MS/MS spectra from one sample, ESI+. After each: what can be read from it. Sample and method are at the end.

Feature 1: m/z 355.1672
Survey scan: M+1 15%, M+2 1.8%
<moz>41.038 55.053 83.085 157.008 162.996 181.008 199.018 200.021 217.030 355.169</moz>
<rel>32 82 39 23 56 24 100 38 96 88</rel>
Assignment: Ion formula probably C16H28NaO7+. This scan alone may not settle the call. Elutes at 10.2 min. CE 20.
Candidates for C16H28O7 [M+Na]+, with the chance of each: CC1CCC(C(C)C)C(OC2OC(C(=O)O)C(O)C(O)C2O)C1: 15%; none of these: 85%

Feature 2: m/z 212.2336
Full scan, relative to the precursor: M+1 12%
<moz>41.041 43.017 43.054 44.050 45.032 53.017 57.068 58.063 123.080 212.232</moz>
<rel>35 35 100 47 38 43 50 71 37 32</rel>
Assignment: The ion is C14H30N+. This scan alone may not settle the call. Elutes at 10.2 min. CE 20.

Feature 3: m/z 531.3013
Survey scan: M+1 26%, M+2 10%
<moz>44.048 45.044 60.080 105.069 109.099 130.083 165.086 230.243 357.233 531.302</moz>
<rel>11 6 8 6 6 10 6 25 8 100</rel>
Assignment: Low-mass fragments fit 60.080 C3H10N+, 44.048 C2H6N+. No confident formula. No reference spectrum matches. Elutes at 10.2 min. CE 20.

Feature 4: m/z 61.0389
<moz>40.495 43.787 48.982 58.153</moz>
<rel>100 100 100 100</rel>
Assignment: Ion formula probably CH5N2O+. This scan alone may not settle the call. Elutes at 10.2 min. CE 20.

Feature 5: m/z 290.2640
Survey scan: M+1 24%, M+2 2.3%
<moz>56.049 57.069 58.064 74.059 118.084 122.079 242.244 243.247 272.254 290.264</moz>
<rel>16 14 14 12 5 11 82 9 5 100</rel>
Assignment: Fragment formulas: 242.244 C15H32NO+, 58.064 C3H8N+, 57.069 C4H9+, 56.049 C3H6N+. Likely formula C16H35NO3 ([M+H]+, ion C16H36NO3+). Class: Organonitrogen compounds. Elutes at 10.2 min. CE 20.
Candidates for C16H35NO3 [M+H]+, with the chance of each: N,N-bis(2-hydroxyethyl)dodecan-1-amine oxide, CCCCCCCCCCCC[N+]([O-])(CCO)CCO: 49%; none of these: 51%

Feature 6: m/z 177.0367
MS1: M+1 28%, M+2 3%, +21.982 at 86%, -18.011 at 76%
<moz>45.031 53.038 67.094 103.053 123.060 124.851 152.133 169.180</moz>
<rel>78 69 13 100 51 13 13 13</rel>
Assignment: Low-mass fragments fit 45.031 C2H5O+. No confident formula. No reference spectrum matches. Elutes at 10.2 min. CE 20.

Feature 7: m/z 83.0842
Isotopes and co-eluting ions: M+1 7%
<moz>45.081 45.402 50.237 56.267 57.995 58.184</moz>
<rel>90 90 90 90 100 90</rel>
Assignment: Ion formula probably C6H11+. May be an in-source fragment. Much of the strong signal is not assigned to this ion. Elutes at 10.2 min. CE 20.

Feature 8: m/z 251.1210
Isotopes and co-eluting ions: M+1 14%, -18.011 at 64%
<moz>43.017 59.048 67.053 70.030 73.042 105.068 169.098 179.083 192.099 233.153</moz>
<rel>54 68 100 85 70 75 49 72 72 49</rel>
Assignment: Low-mass fragments fit 70.030 C3H4NO+, 59.048 C3H7O+, 43.017 C2H3O+. Ranked ion formulas (unconfirmed): C9H19N2O6+, score 0.10. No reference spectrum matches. Elutes at 10.2 min. CE 20.

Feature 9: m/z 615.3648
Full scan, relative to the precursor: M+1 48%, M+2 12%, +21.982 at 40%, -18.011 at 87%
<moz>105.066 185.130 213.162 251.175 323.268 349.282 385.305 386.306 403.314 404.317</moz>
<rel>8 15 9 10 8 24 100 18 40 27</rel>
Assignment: Likely formula C32H54O11 ([M+H]+, ion C32H55O11+). This scan alone may not settle the call. Elutes at 10.2 min. CE 20.

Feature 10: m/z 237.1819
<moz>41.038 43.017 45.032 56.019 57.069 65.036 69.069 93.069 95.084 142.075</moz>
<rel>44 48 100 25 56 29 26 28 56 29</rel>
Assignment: Ion formula probably C15H25O2+. This scan alone may not settle the call. The spectrum may be mixed. Elutes at 10.2 min. CE 20.
Candidates for C15H24O2 [M+H]+, with the chance of each: Geranyl tiglate, CC=C(C)C(=O)OCC=C(C)CCC=C(C)C: 5%; CC(C)(C1CCC2OC2C1)C1CCC2OC2C1: 3%; Epilubimin, C=C(C)C1CCC2(C1)C(C)CC(O)CC2C=O: 3%; none of these: 89%

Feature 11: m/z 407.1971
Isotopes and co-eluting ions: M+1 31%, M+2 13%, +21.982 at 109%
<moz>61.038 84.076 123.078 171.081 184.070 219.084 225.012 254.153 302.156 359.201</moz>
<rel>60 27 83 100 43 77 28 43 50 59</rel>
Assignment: No confident formula. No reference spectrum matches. Elutes at 10.2 min. CE 20.

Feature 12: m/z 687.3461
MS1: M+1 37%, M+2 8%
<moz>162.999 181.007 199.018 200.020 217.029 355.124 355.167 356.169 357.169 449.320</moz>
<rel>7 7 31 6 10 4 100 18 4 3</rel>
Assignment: Ion formula probably C32H56NaO14+. Class: Organooxygen compounds. Elutes at 10.2 min. CE 20.

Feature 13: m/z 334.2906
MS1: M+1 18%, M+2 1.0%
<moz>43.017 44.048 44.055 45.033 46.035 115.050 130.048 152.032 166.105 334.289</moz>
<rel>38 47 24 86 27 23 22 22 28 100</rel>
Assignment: Low-mass fragments fit 45.033 C2H5O+, 44.048 C2H6N+, 43.017 C2H3O+. Ranked ion formulas (unconfirmed): C18H40NO4+, score 0.21. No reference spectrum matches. Elutes at 10.2 min. CE 20.

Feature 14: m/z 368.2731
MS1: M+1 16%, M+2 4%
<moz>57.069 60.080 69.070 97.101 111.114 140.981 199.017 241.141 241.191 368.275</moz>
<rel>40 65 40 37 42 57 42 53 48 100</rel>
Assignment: Ion formula probably C21H38NO4+. This scan alone may not settle the call. Elutes at 10.3 min. CE 20.

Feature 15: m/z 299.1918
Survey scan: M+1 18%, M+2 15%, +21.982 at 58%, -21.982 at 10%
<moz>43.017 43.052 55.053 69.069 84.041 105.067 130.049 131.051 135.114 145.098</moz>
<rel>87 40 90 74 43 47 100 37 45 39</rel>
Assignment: Ion formula probably C15H27N2O4+. This scan alone may not settle the call. Elutes at 10.2 min. CE 20.

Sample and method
Sample origin: Homo sapiens
Mass spectrometer: Bruker TIMS tof MS
Sample: material: urine; extract: untreated raw urine; sample source: Urine; chromatography: Reversed phase; Bruker Intensity Solo 1.8 C18-2 (2.1 × 100 mm 1.8 μm 90 Å)
Study: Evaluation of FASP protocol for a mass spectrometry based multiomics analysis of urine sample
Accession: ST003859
